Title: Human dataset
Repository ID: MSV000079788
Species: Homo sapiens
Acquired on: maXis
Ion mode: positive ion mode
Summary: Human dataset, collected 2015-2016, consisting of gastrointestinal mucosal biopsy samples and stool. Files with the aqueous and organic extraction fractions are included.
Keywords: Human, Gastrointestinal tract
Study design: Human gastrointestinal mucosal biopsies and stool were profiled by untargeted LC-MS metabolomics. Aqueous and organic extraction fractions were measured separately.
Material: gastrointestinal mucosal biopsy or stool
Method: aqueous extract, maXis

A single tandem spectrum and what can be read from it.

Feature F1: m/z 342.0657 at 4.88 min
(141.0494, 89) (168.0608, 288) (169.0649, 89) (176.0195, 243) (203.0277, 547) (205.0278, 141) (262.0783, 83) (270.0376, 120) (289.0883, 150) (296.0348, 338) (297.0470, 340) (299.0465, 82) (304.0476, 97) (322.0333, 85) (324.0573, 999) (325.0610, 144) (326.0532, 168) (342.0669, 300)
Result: Formula: undetermined. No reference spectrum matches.
